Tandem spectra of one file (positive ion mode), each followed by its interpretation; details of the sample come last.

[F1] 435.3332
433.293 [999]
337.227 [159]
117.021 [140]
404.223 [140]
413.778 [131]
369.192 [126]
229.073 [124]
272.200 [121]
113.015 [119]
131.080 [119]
Ion formula probably C23H48ClN2O3+. This ion alone may not settle the call. Retention 7.9 min.

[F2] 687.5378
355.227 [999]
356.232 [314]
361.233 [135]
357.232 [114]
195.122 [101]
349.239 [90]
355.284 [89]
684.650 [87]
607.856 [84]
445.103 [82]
Ion formula probably C34H75N2O11+. This ion alone may not settle the call. Retention 8.4 min.
Peak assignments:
  195.122: C8H19O5+
  349.239: C21H33O4+
  355.227: C23H31O3+
  355.284: C21H39O4+
  361.233: C17H33N2O6+

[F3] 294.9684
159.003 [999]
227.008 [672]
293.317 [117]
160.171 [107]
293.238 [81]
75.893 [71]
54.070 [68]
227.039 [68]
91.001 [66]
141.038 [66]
Reads as inorganic or metal-containing ion. This scan alone may not settle the call. Retention 11.7 min.

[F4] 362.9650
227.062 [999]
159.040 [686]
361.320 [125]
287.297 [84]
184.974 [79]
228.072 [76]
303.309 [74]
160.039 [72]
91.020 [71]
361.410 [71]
Reads as inorganic or metal-containing ion. This scan alone may not settle the call. Retention 12.1 min.

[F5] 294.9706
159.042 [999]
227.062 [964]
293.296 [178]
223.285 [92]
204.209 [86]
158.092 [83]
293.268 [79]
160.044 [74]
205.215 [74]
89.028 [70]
Reads as inorganic or metal-containing ion. This scan alone may not settle the call. Retention 12.2 min.

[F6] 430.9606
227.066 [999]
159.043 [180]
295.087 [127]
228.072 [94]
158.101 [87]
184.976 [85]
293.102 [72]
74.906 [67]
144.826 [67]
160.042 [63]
Reads as inorganic or metal-containing ion. This scan alone may not settle the call. Retention 12.4 min.

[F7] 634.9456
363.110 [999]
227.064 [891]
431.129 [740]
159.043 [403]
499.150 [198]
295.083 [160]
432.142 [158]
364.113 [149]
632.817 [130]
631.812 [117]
Reads as inorganic or metal-containing ion. This scan alone may not settle the call. Retention 12.4 min.

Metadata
Source: Cyanobacteria
Mass spectrometer: maXis
Preparation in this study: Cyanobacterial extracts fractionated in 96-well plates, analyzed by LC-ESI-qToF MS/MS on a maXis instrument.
Run details: method: LC-ESI-qToF MS/MS, maXis
Dataset: Cyanobacteria
